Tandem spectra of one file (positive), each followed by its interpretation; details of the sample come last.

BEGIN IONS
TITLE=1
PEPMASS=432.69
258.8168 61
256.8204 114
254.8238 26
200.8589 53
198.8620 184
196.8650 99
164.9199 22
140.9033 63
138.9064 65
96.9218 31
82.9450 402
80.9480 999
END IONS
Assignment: Likely inorganic or metal-containing ion. Observed at 44 s.

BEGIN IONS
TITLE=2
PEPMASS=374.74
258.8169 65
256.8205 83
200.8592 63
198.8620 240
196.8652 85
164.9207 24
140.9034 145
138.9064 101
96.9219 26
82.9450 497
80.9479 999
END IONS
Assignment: Likely inorganic or metal-containing ion. Observed at 47 s.

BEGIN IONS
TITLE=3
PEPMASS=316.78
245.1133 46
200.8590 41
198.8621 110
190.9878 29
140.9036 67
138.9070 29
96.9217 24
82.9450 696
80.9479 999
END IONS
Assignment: Likely inorganic or metal-containing ion. Observed at 48 s.

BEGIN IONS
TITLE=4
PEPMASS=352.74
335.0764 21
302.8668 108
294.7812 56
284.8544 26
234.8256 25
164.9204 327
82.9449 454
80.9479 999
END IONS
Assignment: Likely inorganic or metal-containing ion. Observed at 49 s.

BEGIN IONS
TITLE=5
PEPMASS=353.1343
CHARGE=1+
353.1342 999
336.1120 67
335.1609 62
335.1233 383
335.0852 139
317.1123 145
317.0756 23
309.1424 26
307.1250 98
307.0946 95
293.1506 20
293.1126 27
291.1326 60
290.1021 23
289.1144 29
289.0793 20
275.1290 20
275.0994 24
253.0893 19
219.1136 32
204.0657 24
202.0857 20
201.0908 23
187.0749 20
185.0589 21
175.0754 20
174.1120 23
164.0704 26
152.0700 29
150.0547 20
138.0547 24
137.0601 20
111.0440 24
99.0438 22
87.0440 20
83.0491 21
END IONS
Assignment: Small ions: 174.1120 C8H16NO3+, 138.0547 C7H8NO2+, 137.0601 C8H9O2+, 111.0440 C6H7O2+, 99.0438 C5H7O2+, 87.0440 C4H7O2+, 83.0491 C5H7O+. Observed at 62 s.

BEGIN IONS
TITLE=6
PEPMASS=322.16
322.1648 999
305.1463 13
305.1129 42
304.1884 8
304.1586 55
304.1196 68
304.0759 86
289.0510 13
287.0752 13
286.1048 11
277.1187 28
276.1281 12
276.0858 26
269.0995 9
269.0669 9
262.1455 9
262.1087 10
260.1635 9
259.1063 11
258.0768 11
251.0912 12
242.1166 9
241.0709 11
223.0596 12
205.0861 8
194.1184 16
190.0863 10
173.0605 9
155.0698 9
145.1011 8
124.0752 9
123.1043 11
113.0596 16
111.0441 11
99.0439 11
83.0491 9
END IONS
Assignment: Small ions: 155.0698 C8H11O3+, 124.0752 C7H10NO+, 113.0596 C6H9O2+, 111.0441 C6H7O2+, 99.0439 C5H7O2+, 83.0491 C5H7O+. Observed at 105 s.

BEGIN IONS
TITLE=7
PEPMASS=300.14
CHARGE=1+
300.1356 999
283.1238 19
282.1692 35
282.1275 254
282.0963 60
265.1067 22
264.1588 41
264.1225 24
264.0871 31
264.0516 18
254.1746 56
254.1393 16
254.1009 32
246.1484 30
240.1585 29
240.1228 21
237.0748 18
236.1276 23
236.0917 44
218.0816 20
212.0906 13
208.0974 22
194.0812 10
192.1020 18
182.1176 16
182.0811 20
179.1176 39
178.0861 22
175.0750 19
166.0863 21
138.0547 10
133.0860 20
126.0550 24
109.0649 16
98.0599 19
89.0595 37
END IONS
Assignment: Small ions: 109.0649 C7H9O+, 98.0599 C5H8NO+, 89.0595 C4H9O2+. Observed at 118 s.

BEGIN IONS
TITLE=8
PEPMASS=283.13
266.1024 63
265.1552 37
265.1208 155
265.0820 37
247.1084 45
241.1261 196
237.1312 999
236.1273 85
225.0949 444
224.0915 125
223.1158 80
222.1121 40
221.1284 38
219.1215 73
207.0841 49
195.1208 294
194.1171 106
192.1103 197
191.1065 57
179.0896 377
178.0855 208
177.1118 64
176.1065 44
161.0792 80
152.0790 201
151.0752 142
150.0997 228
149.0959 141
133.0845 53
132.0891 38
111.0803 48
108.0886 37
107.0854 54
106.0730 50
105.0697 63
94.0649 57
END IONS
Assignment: Small ions: 149.0959 C10H13O+, 107.0854 C8H11+, 105.0697 C8H9+, 94.0649 C6H8N+. Observed at 119 s.

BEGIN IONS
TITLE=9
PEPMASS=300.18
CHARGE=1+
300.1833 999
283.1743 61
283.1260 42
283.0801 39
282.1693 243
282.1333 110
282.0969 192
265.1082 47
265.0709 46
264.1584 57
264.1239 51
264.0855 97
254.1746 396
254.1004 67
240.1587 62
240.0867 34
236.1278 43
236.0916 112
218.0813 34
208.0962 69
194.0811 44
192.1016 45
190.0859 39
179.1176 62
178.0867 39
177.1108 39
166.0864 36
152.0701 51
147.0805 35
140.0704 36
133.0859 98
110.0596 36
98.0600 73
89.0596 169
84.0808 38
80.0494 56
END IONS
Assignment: Small ions: 166.0864 C9H12NO2+, 152.0701 C8H10NO2+, 140.0704 C7H10NO2+, 110.0596 C6H8NO+, 98.0600 C5H8NO+, 89.0596 C4H9O2+, 84.0808 C5H10N+, 80.0494 C5H6N+. Often a marker: 89.0596 (polyethylene glycol unit); isomers are possible. Observed at 136 s.

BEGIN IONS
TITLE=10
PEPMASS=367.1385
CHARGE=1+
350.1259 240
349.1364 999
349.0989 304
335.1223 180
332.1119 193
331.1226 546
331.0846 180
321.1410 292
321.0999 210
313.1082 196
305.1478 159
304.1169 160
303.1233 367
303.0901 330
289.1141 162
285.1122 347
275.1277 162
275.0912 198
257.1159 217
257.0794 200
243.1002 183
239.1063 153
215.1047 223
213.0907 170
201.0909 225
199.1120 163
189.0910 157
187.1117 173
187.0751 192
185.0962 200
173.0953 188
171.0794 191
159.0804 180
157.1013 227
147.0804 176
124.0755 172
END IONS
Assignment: Small ions: 157.1013 C12H13+, 124.0755 C7H10NO+. Observed at 174 s.

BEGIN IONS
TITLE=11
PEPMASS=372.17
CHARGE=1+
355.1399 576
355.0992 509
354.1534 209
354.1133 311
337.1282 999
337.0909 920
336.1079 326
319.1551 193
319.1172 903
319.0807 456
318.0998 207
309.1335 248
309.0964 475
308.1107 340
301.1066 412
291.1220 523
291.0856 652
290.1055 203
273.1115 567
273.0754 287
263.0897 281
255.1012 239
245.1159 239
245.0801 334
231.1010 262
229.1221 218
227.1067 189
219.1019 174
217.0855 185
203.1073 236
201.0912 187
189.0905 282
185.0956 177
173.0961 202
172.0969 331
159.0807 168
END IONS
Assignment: Likely metal adduct ion. Observed at 175 s.

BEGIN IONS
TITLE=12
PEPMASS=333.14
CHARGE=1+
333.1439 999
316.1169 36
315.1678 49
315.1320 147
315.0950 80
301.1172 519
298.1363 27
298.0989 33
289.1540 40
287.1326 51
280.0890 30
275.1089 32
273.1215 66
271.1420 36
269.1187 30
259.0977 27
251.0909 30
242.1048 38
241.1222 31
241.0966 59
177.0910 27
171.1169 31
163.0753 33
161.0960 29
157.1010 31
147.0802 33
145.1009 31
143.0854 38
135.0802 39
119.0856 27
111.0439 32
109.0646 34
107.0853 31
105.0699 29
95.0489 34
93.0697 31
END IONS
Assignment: Small ions: 143.0854 C11H11+, 135.0802 C9H11O+, 119.0856 C9H11+, 111.0439 C6H7O2+, 109.0646 C7H9O+, 107.0853 C8H11+, 105.0699 C8H9+, 95.0489 C6H7O+, 93.0697 C7H9+. Observed at 176 s.

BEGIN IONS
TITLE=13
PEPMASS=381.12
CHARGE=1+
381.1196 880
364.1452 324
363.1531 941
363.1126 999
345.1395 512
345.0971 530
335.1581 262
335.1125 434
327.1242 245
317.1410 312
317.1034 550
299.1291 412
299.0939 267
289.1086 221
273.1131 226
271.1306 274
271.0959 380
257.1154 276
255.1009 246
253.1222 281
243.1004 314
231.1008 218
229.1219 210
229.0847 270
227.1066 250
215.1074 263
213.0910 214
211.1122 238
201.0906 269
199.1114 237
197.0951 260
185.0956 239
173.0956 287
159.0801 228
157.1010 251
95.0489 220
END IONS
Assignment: Small ions: 157.1010 C12H13+, 95.0489 C6H7O+. Observed at 189 s.

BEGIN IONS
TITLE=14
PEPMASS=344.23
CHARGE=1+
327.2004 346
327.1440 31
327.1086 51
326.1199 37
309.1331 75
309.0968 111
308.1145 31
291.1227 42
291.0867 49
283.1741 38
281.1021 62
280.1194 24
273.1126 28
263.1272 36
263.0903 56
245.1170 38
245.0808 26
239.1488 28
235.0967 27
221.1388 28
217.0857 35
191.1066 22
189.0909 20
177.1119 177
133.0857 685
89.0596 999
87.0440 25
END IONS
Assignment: Small ions: 89.0596 C4H9O2+. Often a marker: 89.0596 (polyethylene glycol unit); isomers are possible. Observed at 192 s.

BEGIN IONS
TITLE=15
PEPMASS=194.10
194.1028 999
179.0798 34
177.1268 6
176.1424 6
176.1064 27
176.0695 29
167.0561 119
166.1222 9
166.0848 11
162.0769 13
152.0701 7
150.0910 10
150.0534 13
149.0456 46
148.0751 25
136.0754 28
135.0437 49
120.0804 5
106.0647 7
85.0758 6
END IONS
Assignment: Small ions: 106.0647 C7H8N+, 85.0758 C4H9N2+. Observed at 195 s.
